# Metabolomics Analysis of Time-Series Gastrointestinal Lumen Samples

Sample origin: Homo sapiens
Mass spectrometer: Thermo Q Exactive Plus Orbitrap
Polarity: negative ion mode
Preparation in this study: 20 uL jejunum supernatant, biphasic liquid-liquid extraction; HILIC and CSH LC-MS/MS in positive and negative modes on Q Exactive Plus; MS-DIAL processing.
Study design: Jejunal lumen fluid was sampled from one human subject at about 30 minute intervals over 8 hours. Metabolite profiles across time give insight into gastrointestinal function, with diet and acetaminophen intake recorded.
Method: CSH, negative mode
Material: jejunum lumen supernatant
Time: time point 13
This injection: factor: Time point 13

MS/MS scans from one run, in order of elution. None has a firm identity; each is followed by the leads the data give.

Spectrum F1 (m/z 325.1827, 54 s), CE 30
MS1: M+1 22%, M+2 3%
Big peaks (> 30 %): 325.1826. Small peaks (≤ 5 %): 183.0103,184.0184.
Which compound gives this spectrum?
[M-H]- of C18H30O3S; a weak lead is 4-dodecan-2-ylbenzenesulfonic acid, CCCCCCCCCCC(C)c1ccc(S(=O)(=O)O)cc1 or something close to it.
Possible structures for C18H30O3S [M-H]- (probability): 4-dodecan-2-ylbenzenesulfonic acid, CCCCCCCCCCC(C)c1ccc(S(=O)(=O)O)cc1: 38%; 4-dodecan-3-ylbenzenesulfonic acid, CCCCCCCCCC(CC)c1ccc(S(=O)(=O)O)cc1: 10%; none of these: 52%
Assigned peaks: 183.0103: C8H7O3S-; 184.0184: C8H8O3S-•; 325.1826: C18H29O3S- precursor

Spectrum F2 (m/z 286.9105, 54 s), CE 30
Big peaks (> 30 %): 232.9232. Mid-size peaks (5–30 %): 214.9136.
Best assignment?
Reads as metal adduct ion.

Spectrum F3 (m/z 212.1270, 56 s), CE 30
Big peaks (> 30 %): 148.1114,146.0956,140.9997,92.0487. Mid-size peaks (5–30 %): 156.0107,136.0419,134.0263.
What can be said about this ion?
Neutral losses: CH2O2 + H2O to 148.1114. The spectrum may be mixed.

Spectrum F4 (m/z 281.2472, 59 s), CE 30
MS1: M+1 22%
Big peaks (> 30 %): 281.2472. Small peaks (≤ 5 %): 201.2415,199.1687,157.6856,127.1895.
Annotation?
The ion is C18H33O2-. This scan alone may not settle the call.

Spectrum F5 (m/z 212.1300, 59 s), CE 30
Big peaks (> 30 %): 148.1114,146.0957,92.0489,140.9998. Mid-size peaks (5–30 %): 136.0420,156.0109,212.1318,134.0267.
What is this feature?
No confident match or formula. The spectrum may be mixed.

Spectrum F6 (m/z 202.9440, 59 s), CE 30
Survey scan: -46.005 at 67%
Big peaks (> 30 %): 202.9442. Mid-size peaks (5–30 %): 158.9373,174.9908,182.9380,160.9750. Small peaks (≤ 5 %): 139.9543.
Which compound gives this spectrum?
Reads as inorganic or metal-containing ion.

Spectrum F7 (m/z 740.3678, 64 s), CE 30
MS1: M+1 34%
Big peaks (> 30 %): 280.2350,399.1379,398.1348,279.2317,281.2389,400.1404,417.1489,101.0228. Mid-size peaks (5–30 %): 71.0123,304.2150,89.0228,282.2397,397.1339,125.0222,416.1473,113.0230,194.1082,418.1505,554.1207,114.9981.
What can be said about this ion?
Unassigned.

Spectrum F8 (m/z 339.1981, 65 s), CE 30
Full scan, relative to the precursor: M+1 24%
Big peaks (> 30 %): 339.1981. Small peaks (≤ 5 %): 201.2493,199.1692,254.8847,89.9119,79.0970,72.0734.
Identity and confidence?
Best ion formula, uncertain: C19H31O3S-. This scan alone may not settle the call.

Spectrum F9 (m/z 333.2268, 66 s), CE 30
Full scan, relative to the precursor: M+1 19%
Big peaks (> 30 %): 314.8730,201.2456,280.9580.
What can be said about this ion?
Best ion formula, uncertain: C17H33O6-.

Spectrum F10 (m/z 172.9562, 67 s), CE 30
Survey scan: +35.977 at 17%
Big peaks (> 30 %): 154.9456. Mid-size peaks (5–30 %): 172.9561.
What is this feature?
Best ion formula, uncertain: C7H3Cl2O-. Possibly formed in the source.

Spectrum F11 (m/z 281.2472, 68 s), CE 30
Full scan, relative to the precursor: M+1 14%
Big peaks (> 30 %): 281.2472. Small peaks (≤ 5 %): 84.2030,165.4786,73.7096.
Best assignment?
Best ion formula, uncertain: C18H33O2-. This scan alone may not settle the call.

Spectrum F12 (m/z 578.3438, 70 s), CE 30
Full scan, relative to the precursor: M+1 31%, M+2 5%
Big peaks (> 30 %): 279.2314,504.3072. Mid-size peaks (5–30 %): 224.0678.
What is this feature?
Probably LPC 18:2, C26H50NO7P, as [M+CH3COO]-.
Assigned peaks: 224.0678: C7H15NO5P-; 279.2314: C18H31O2-; 504.3072: C25H47NO7P- (loss of C3H6O2)

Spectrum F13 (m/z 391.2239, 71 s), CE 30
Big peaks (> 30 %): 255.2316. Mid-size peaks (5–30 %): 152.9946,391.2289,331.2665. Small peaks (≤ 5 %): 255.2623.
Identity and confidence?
Likely formula C19H37O6P ([M-H]-, ion C19H36O6P-). Likely class: Glycerophospholipids. The spectrum may be mixed.
Possible structures for C19H37O6P [M-H]- (probability): CPA(16:0/0:0), CCCCCCCCCCCCCCCC(=O)OCC1COP(=O)(O)O1: 39%; none of these: 61%
Assigned peaks: 152.9946: C3H6O5P-; 255.2316: C16H31O2-

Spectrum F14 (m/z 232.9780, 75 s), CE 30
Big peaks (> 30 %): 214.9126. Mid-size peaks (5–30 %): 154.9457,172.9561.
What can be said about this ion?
Reads as inorganic or metal-containing ion. The spectrum may be mixed.

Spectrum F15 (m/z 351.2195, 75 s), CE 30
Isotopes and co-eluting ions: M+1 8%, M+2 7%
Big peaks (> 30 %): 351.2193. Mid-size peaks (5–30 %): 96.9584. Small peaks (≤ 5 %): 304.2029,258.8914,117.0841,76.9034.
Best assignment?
Formula candidates: C17H35O5S- (43% of fragment height).

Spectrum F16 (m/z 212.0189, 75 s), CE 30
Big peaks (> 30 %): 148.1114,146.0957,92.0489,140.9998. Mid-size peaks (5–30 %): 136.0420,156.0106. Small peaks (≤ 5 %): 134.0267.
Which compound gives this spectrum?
Not annotated. The spectrum may be mixed.

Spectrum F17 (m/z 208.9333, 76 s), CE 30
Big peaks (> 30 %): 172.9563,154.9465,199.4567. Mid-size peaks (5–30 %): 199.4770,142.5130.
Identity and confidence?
Best ion formula, uncertain: C7H4Cl3O-. This scan alone may not settle the call.

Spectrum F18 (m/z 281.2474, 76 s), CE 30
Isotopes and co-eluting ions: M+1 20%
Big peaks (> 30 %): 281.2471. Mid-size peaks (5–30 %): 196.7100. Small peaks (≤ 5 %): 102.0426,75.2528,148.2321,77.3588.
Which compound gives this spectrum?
Best ion formula, uncertain: C18H33O2-. This scan alone may not settle the call.

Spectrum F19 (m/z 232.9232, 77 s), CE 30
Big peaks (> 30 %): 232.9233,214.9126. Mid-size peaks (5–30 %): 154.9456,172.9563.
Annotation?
Reads as inorganic or metal-containing ion.

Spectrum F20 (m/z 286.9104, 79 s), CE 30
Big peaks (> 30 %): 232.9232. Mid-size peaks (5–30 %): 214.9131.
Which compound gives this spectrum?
Reads as inorganic or metal-containing ion. This scan alone may not settle the call.

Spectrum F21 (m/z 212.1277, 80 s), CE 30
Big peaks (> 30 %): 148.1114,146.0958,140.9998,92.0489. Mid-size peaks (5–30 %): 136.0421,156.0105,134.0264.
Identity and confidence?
Neutral losses: CH2O2 + H2O to 148.1114. The spectrum may be mixed.

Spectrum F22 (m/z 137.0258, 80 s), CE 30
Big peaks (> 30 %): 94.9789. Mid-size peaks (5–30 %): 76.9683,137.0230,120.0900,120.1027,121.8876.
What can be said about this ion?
Reads as inorganic or metal-containing ion.
